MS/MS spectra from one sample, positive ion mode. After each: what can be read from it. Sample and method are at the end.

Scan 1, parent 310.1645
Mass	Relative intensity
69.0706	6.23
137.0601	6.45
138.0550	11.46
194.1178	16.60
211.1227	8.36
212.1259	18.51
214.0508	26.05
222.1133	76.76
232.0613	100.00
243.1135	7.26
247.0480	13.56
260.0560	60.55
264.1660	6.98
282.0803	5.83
Tentative composition C16H24NO5+. Retention time: 733 s.

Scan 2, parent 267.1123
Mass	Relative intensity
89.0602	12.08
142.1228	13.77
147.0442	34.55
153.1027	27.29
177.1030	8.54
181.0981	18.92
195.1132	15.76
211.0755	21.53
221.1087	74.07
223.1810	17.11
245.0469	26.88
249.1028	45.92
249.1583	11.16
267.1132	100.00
Reads as calcium adduct ion (CaC10H22NO3Na+). Retention time: 730 s.

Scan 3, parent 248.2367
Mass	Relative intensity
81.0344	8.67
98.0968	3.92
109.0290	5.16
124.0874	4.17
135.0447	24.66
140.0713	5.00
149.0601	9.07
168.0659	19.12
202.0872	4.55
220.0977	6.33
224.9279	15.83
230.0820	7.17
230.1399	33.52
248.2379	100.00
Tentative composition C17H30N+. Retention time: 733 s.

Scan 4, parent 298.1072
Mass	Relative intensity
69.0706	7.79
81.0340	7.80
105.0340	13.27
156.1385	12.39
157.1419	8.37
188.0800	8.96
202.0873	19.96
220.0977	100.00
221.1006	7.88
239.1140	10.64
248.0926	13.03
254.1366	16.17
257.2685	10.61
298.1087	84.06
Tentative composition C17H16NO4+. Another ion of the same compound would help confirm this. Retention time: 729 s.

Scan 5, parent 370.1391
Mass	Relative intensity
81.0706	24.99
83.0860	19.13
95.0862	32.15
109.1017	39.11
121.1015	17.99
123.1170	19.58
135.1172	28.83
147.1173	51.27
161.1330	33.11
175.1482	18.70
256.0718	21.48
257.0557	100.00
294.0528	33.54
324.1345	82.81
Mass differences fit CH2O2 to 324.1345. Small ions: 161.1330 C12H17+, 147.1173 C11H15+, 135.1172 C10H15+, 123.1170 C9H15+, 121.1015 C9H13+, 109.1017 C8H13+, 95.0862 C7H11+, 83.0860 C6H11+, 81.0706 C6H9+. Retention time: 730 s.

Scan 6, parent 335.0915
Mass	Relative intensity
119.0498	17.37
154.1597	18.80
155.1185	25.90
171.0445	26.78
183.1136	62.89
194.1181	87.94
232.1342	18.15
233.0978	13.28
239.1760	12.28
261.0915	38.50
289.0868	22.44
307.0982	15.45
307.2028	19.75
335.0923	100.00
Tentative formulas, best first: C12H19N2O7S+ 0.09. Mass differences fit CO to 307.0982, CH2O2 to 289.0868, C2H2O3 to 261.0915. Small ions: 155.1185 C8H15N2O+. Retention time: 729 s.

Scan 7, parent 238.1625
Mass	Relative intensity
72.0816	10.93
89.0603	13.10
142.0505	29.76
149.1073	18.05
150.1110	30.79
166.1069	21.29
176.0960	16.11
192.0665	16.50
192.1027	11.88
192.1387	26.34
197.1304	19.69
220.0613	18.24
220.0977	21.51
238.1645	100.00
Small ions: 72.0816 C4H10N+. Retention time: 730 s.

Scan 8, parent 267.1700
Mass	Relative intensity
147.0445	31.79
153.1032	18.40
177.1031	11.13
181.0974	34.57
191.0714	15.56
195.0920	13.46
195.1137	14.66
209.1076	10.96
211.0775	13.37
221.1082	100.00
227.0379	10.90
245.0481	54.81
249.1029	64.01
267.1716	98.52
Tentative composition C14H23N2O3+. Retention time: 732 s.

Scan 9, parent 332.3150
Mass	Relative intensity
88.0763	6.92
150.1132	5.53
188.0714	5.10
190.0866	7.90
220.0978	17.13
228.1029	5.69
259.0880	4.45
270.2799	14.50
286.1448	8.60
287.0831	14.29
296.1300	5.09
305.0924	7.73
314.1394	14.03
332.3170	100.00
Tentative composition C19H42NO3+. Retention time: 731 s.

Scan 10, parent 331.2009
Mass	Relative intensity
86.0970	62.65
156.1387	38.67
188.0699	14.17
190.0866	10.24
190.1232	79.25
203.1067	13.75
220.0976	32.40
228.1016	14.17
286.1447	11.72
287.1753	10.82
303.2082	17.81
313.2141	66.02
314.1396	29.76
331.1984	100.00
Mass differences fit CO to 303.2082, C2H7N to 286.1447. Small ions: 156.1387 C9H18NO+, 86.0970 C5H12N+. Possible markers: 86.0970 (leucine or isoleucine immonium). Retention time: 730 s.

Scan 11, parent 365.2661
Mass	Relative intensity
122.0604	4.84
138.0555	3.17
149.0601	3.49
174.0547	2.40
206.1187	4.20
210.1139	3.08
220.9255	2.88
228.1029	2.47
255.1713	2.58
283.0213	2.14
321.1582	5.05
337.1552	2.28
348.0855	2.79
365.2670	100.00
Small ions: 138.0555 C7H8NO2+, 122.0604 C7H8NO+. Retention time: 733 s.

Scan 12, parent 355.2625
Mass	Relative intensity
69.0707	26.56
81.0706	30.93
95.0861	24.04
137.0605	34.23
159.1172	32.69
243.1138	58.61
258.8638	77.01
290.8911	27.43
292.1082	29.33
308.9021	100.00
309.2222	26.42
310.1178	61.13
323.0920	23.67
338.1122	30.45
Mass differences fit C2H6O to 309.2222. Small ions: 159.1172 C12H15+, 137.0605 C8H9O2+, 95.0861 C7H11+, 81.0706 C6H9+, 69.0707 C5H9+. Retention time: 732 s.

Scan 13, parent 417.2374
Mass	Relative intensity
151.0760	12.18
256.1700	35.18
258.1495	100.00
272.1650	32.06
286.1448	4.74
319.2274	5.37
Tentative formulas, best first: C23H33N2O5+ 0.28. Retention time: 730 s.

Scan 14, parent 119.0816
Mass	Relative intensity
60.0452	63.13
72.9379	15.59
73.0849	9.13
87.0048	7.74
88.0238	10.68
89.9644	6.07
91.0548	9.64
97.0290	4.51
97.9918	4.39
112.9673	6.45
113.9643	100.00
Tentative composition C4H11N2O2+. This spectrum alone may not be enough to confirm it. Some main peaks are unassigned, so the spectrum may be mixed. Retention time: 729 s.

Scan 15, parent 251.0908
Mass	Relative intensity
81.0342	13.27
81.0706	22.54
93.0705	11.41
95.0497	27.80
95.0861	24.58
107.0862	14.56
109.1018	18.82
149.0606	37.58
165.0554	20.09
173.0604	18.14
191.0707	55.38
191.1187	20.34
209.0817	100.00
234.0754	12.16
Ion C13H15O5+, likely [M+H]+ of C13H14O5; structure open. Retention time: 730 s.
Assigned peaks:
  209.0817 = C11H13O4+ (loss of C2H2O)
  191.0707 = C11H11O3+ (loss of C2H4O2)
  173.0604 = C11H9O2+ (loss of C2H6O3)
  165.0554 = C9H9O3+ (loss of C4H6O2)
  149.0606 = C9H9O2+
  107.0862 = C8H11+
  95.0861 = C7H11+
  95.0497 = C6H7O+
  93.0705 = C7H9+
  81.0706 = C6H9+
  81.0342 = C5H5O+

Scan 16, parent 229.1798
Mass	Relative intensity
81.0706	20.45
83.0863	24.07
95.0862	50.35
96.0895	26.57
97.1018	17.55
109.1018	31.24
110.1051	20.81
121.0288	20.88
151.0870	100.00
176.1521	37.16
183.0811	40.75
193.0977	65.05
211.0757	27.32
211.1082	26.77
Tentative composition C13H25O3+. This spectrum alone may not be enough to confirm it. Retention time: 735 s.

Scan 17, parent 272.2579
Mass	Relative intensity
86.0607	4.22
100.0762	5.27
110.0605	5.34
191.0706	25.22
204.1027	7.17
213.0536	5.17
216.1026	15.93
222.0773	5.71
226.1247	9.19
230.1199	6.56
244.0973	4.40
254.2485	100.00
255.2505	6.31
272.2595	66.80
Ion C16H34NO2+, likely [M+H]+ of C16H33NO2; structure open. Retention time: 733 s.
Assigned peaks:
  272.2595 = precursor
  254.2485 = C16H32NO+ (loss of H2O)
  100.0762 = C5H10NO+
  86.0607 = C4H8NO+

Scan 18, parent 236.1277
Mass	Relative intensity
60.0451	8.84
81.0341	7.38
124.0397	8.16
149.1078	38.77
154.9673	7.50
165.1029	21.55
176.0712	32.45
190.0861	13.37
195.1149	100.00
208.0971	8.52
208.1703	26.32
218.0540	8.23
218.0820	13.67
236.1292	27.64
Tentative composition C13H18NO3+. Another ion of the same compound would help confirm this. Retention time: 731 s.

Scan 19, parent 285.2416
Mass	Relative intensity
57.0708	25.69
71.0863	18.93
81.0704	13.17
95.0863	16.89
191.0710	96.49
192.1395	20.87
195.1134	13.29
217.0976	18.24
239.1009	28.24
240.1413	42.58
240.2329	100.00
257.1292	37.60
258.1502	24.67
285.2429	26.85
Tentative composition C17H33O3+. Retention time: 731 s.

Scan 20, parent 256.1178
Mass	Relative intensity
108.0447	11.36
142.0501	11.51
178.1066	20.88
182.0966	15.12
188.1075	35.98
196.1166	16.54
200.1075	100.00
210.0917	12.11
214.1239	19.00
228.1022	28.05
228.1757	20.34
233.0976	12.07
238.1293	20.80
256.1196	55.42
Tentative composition C12H18NO5+. This spectrum alone may not be enough to confirm it. Retention time: 730 s.

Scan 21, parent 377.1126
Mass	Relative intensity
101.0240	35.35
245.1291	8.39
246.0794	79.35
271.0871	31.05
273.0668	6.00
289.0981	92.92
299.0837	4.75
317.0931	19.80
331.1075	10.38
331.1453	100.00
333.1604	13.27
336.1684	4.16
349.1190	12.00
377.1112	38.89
Mass differences fit CO to 349.1190, C2H4O2 to 317.0931. Small ions: 101.0240 C4H5O3+. Retention time: 731 s.

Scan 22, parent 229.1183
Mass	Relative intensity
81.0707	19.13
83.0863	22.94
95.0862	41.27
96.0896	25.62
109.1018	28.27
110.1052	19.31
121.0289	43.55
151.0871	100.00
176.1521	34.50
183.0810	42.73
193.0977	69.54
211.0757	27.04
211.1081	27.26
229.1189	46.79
Tentative composition C10H17N2O4+. Retention time: 734 s.
Assigned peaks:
  229.1189 = precursor
  211.1081 = C10H15N2O3+ (loss of H2O)
  193.0977 = C10H13N2O2+ (loss of 2 H2O)
  151.0871 = C8H11N2O+ (loss of C2H6O3)
  121.0289 = C7H5O2+
  109.1018 = C8H13+
  95.0862 = C7H11+
  83.0863 = C6H11+
  81.0707 = C6H9+

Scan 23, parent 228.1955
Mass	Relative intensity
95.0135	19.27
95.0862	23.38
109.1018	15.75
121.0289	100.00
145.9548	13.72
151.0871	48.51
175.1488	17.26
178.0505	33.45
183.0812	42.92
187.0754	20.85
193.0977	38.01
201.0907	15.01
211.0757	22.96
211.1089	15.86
The ion is C13H26NO2+. Retention time: 728 s.

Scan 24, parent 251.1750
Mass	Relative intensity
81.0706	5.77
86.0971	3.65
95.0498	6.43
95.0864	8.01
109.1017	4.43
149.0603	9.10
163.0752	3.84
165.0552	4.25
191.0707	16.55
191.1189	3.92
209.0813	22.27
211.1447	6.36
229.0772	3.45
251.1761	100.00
Small ions: 109.1017 C8H13+, 95.0864 C7H11+, 95.0498 C6H7O+, 86.0971 C5H12N+, 81.0706 C6H9+. Possible markers: 86.0971 (leucine or isoleucine immonium). Retention time: 729 s.

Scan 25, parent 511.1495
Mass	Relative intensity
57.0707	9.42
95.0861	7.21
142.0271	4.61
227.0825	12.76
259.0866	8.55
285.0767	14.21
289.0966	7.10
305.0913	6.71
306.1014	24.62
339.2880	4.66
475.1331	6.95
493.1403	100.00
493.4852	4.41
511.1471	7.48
Tentative formulas, best first: C21H27N4O9S+ 0.27. Mass differences fit H2O to 493.1403. Small ions: 95.0861 C7H11+, 57.0707 C4H9+. Retention time: 729 s.

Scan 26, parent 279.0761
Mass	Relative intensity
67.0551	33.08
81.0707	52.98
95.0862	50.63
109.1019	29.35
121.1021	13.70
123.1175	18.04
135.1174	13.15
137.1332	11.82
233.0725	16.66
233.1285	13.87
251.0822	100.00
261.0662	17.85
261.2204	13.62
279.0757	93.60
Mass differences fit H2O to 261.0662, CO to 251.0822, CH2O2 to 233.0725. Small ions: 95.0862 C7H11+, 81.0707 C6H9+, 67.0551 C5H7+. Retention time: 732 s.

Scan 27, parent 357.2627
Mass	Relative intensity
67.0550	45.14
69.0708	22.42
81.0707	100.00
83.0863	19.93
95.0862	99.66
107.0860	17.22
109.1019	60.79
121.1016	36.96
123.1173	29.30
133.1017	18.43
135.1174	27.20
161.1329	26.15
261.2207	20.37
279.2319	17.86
Ion C20H37O5+, likely [M+H]+ of C20H36O5; structure open. Retention time: 731 s.
Assigned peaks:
  161.1329 = C12H17+
  135.1174 = C10H15+
  133.1017 = C10H13+
  123.1173 = C9H15+
  121.1016 = C9H13+
  109.1019 = C8H13+
  107.0860 = C8H11+
  95.0862 = C7H11+
  83.0863 = C6H11+
  81.0707 = C6H9+
  69.0708 = C5H9+
  67.0550 = C5H7+

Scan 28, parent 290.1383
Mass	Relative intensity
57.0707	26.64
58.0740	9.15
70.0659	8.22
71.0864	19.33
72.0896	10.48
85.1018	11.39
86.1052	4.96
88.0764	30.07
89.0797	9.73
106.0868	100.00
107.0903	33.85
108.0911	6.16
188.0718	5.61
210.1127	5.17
Tentative composition C16H20NO4+. Retention time: 731 s.
Assigned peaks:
  210.1127 = C11H16NO3+ (loss of C5H4O)
  188.0718 = C11H10NO2+
  106.0868 = C4H12NO2+
  88.0764 = C4H10NO+
  85.1018 = C6H13+
  71.0864 = C5H11+
  70.0659 = C4H8N+
  57.0707 = C4H9+

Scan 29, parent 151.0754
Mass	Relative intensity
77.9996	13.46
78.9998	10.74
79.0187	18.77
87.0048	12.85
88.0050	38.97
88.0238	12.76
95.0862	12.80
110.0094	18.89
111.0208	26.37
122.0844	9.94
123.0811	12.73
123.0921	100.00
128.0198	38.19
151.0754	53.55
Ion C9H11O2+, likely [M+H]+ of C9H10O2; structure open. Retention time: 732 s.

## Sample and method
Source given for the study: cereal vinegar sediment (food)
Acquired on: Q Exactive HF-X
Method: positive mode, HSS T3, Q Exactive HF-X
Extract: 80% methanol
Material: cereal vinegar sediment
Title: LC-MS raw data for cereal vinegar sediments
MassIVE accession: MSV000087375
